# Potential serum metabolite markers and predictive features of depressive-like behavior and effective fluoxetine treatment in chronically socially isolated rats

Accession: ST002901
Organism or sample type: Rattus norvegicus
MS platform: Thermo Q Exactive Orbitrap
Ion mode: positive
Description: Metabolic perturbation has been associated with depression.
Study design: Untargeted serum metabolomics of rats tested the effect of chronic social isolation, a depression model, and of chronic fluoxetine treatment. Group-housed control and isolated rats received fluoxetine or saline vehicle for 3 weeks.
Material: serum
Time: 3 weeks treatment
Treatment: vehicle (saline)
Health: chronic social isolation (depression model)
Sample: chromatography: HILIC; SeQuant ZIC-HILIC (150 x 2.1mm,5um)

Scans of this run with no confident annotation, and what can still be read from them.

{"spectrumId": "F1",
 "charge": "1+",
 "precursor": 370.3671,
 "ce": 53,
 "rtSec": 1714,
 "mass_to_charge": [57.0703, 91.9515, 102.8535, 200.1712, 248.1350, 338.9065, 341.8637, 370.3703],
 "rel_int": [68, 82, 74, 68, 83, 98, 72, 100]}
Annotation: The ion is C23H48NO2+. This scan alone may not settle the call. Some main peaks are unassigned, so the spectrum may be mixed.

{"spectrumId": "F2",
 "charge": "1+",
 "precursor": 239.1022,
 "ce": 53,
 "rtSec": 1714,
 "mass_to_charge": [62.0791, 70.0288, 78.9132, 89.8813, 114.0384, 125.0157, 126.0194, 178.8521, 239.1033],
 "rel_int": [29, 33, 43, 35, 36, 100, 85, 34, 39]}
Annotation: The ion is C13H17ClNO+. What was isolated is the M+1 isotope of that ion.

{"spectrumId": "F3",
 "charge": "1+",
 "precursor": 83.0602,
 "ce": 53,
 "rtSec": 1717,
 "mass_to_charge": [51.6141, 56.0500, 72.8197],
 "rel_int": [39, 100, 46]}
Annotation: Ion C4H7N2+, likely [M+H]+ of C4H6N2; structure open. This scan alone may not settle the call.
Possible structures for C4H6N2 [M+H]+ (probability): Fomepizole, Cc1cn[nH]c1 34%; 4-methylimidazole, Cc1cnc[nH]1 6%; none of these 60%
Fragment ions: 56.0500 C3H6N+

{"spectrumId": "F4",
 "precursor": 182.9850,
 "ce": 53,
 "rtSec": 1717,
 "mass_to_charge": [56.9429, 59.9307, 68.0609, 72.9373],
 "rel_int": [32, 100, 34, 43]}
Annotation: Likely inorganic or metal-containing ion.

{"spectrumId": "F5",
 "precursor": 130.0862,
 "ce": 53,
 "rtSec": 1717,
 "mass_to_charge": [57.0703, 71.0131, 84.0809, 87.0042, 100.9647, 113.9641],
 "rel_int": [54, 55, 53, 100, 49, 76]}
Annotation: The ion is C6H12NO2+.

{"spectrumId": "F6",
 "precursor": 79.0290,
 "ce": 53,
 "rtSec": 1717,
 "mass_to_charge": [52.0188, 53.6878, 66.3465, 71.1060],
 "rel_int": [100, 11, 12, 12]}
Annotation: Ion C4H3N2+, likely [M+H]+ of C4H2N2; structure open. This scan alone may not settle the call.
Possible structures for C4H2N2 [M+H]+ (probability): fumaronitrile, N#CC=CC#N 10%; none of these 90%
Fragment ions: 52.0188 C3H2N+

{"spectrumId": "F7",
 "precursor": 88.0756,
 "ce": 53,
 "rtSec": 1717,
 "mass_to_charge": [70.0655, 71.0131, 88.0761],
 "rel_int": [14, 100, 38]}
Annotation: Ion C4H10NO+, likely [M+H]+ of C4H9NO; structure open. Some main peaks are unassigned, so the spectrum may be mixed. The spectrum may be mixed.

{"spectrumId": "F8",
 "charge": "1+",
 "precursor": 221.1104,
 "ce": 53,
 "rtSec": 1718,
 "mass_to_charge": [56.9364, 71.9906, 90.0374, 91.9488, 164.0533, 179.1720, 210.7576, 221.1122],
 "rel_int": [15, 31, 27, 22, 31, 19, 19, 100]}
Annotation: [M+H]+ of C12H16N2S, probably Xylazine, Cc1cccc(C)c1NC1=NCCCS1. Likely class: Benzene and substituted derivatives. This scan alone may not settle the call.
Possible structures for C12H16N2S [M+H]+ (probability): Xylazine, Cc1cccc(C)c1NC1=NCCCS1 87%; none of these 13%
Fragment ions: 71.9906 C2H2NS+; 90.0374 C3H8NS+; 164.0533 C9H10NS+; 221.1122 precursor
